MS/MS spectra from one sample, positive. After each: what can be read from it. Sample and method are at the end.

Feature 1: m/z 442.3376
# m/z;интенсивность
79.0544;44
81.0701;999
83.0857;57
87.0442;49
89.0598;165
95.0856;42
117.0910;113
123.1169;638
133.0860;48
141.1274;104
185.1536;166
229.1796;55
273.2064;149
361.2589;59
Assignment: Low-mass fragments fit 141.1274 C9H17O+, 123.1169 C9H15+, 117.0910 C6H13O2+, 89.0598 C4H9O2+, 83.0857 C6H11+, 81.0701 C6H9+. Often a marker: 89.0598 (polyethylene glycol unit); isomers are possible. No confident formula. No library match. Eluted at 518 s.

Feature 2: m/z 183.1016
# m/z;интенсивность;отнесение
81.0700;70;C6H9+ (C4H6O3 lost)
95.0856;103;C7H11+ (C3H4O3 lost)
109.0648;46;C7H9O+ (C3H6O2 lost)
109.1013;56;C8H13+ (C2H2O3 lost)
113.9638;130;
123.0806;76;C8H11O+ (C2H4O2 lost)
123.1169;59;
127.0755;88;C7H11O2+ (C3H4O lost)
131.9744;32;
137.0961;39;C9H13O+ (CH2O2 lost)
137.1327;47;
139.0753;36;C8H11O2+ (C2H4O lost)
165.1277;37;
183.1018;999;C10H15O3+ precursor
Assignment: Ion formula C10H15O3+; adduct and structure open. May be an in-source fragment. Eluted at 547 s.

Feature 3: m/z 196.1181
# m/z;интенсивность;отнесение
75.0443;615;C3H7O2+ (C4H11NO3 lost)
83.0494;105;C5H7O+ (C2H11NO4 lost)
85.0285;311;C4H5O2+ (C3H13NO3 lost)
87.0442;695;C4H7O2+ (C3H11NO3 lost)
97.0284;97;C5H5O2+ (C2H13NO3 lost)
99.0441;184;C5H7O2+ (C2H11NO3 lost)
101.0598;445;C5H9O2+ (C2H9NO3 lost)
111.0440;85;C6H7O2+ (CH11NO3 lost)
115.0390;73;C5H7O3+ (C2H11NO2 lost)
129.0546;417;C6H9O3+ (CH9NO2 lost)
147.0652;206;C6H11O4+ (CH7NO lost)
153.0407;116;
164.0568;999;
178.0858;93;
Assignment: C7H18NO5+; most likely C7H14O5 as [M+NH4]+. No structure assigned. Eluted at 58 s.
Ranked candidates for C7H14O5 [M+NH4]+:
  2-(dimethoxymethyl)oxolane-3,4-diol, COC(OC)C1OCC(O)C1O 4%
  5-(hydroxymethyl)-2,4-dimethoxyoxolan-3-ol, COC1OC(CO)C(OC)C1O 3%
  2-(hydroxymethyl)-4,5-dimethoxyoxolan-3-ol, COC1OC(CO)C(O)C1OC 3%
  other 90%

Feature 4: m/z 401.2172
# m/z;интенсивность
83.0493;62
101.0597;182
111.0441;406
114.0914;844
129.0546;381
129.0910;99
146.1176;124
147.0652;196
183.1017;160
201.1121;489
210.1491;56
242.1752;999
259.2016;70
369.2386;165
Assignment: C20H33O8+; most likely C20H32O8 as [M+H]+. No structure assigned. Some main peaks are unassigned, so the spectrum may be mixed. Eluted at 384 s.

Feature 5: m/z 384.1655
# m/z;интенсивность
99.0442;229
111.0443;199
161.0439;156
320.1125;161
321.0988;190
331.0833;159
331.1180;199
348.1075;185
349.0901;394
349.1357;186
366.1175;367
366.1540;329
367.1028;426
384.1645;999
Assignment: Ion formula C18H26NO8+; adduct and structure open. Eluted at 119 s.

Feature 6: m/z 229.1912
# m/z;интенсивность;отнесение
100.1121;840;C6H14N+ (C6H11NO2 lost)
105.0700;84;C8H9+ (C4H16N2O2 lost)
107.0856;63;C8H11+ (C4H14N2O2 lost)
109.0649;78;C7H9O+ (C5H16N2O lost)
123.0805;83;C8H11O+ (C4H14N2O lost)
137.0598;87;
151.0755;103;
156.1385;510;C9H18NO+ (C3H7NO lost)
165.0912;92;
169.0864;141;
173.1650;999;C9H21N2O+ (C3H4O lost)
183.1017;77;
211.0964;73;
229.1916;367;C12H25N2O2+ precursor
Assignment: Tentatively N-[6-(propanoylamino)hexyl]propanamide, CCC(=O)NCCCCCCNC(=O)CC (C12H24N2O2, [M+H]+). Eluted at 258 s.
Ranked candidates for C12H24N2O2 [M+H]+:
  N-[6-(propanoylamino)hexyl]propanamide, CCC(=O)NCCCCCCNC(=O)CC 53%
  other 47%

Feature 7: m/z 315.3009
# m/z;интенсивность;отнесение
81.0701;50;C6H9+
93.0699;40;C7H9+
95.0856;43;C7H11+
102.0914;46;C5H12NO+
107.0856;39;
109.1013;45;C8H13+
119.0857;48;C9H11+ (C9H28N2O2 lost)
121.1012;44;C9H13+ (C9H26N2O2 lost)
135.0807;39;
145.1011;51;C11H13+ (C7H26N2O2 lost)
158.1541;999;C9H20NO+ (C9H19NO lost)
209.1328;39;
297.1485;45;
297.1848;55;
Assignment: Tentative composition C18H39N2O2+. This ion alone may not settle the call. Eluted at 496 s.

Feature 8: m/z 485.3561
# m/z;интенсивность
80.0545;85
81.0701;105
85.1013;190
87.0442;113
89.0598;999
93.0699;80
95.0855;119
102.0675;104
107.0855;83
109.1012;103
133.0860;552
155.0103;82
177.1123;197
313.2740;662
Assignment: Low-mass fragments fit 133.0860 C6H13O3+, 109.1012 C8H13+, 107.0855 C8H11+, 95.0855 C7H11+, 93.0699 C7H9+, 89.0598 C4H9O2+, 87.0442 C4H7O2+, 85.1013 C6H13+, 81.0701 C6H9+. Often a marker: 133.0860 (polyethylene glycol unit), 89.0598 (polyethylene glycol unit); isomers are possible. No confident formula. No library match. Eluted at 615 s.

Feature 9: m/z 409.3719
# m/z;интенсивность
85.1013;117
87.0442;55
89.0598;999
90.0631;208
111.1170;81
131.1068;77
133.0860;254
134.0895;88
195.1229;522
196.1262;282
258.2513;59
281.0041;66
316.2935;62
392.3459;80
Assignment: Tentatively 2-[2-[2-(2-tetradecoxyethoxy)ethoxy]ethoxy]ethanol, CCCCCCCCCCCCCCOCCOCCOCCOCCO or a related isomer (C22H46O5, [M+NH4]+). What was isolated is the M+1 isotope of that ion. Eluted at 682 s.

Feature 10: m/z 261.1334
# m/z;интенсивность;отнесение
83.0493;170;C5H7O+ (C7H14O5 lost)
105.0699;119;C8H9+ (C4H12O6 lost)
111.0443;183;C6H7O2+ (C6H14O4 lost)
119.0856;131;C9H11+ (C3H10O6 lost)
145.1013;117;C11H13+ (CH8O6 lost)
155.0705;999;C8H11O3+ (C4H10O3 lost)
159.1171;120;
173.0811;336;C8H13O4+ (C4H8O2 lost)
173.0965;167;
187.1119;136;
201.0908;119;
215.1049;124;
216.1022;299;
243.1372;123;
Assignment: Tentative composition C12H21O6+. Eluted at 316 s.

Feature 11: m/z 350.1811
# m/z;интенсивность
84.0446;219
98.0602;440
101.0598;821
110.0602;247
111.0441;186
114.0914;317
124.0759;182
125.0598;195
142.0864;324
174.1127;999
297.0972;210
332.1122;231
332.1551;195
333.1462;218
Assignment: Ranked ion formulas (unconfirmed): C15H28NO8+, score 0.62. If C15H28NO8+: main product ions: 174.1127 C8H16NO3+, 125.0598 C7H9O2+, 111.0441 C6H7O2+, 101.0598 C5H9O2+. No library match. Eluted at 156 s.

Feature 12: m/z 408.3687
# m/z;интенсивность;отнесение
89.0598;879;
95.0856;460;C7H11+
107.0857;458;C8H11+
109.0650;427;C7H9O+
119.0855;465;C9H11+
125.0961;735;C8H13O+
133.1013;483;C10H13+
157.1014;429;
195.1221;431;C8H19O5+
313.1802;426;
345.2068;461;
363.3107;907;C20H43O5+ (C2H7N lost)
373.2012;999;
391.2132;654;
Assignment: Tentative composition C22H50NO5+. This ion alone may not settle the call. Eluted at 559 s.

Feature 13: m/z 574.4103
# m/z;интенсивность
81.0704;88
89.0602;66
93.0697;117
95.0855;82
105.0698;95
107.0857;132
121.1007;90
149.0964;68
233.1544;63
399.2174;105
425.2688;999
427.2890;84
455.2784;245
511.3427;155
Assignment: Tentative composition C34H56NO6+. Some main peaks are unassigned, so the spectrum may be mixed. Eluted at 673 s.

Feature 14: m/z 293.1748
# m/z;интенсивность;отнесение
81.0700;88;C6H9+
85.0649;72;C5H9O+
95.0856;114;C7H11+ (C10H14O4 lost)
107.0856;80;C8H11+ (C9H14O4 lost)
109.1012;78;C8H13+ (C9H12O4 lost)
121.0648;138;C8H9O+ (C9H16O3 lost)
149.0234;122;C8H5O3+ (C9H20O lost)
177.0911;101;C11H13O2+ (C6H12O2 lost)
219.1381;999;C14H19O2+ (C3H6O2 lost)
261.0912;209;
261.1488;98;C16H21O3+ (CH4O lost)
261.1848;71;
275.2010;109;
279.1017;126;
Assignment: C17H25O4+; most likely C17H24O4 as [M+H]+. No structure assigned. Eluted at 623 s.

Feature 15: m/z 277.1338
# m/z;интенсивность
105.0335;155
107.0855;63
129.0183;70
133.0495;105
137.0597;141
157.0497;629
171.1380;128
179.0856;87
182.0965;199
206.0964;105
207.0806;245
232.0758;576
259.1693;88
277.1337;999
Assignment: Neutral losses: C2H7N to 232.0758. Low-mass fragments fit 107.0855 C8H11+. No confident formula. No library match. Eluted at 539 s.

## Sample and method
Source given for the study: environmental samples
Acquired on: Q Exactive
Study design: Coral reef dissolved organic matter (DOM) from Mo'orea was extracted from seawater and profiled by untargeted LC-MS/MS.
Setting: coral reef, Mo'orea
Method: Q Exactive LC-MS/MS, PPL extract
Material: seawater DOM (PPL extract)
Data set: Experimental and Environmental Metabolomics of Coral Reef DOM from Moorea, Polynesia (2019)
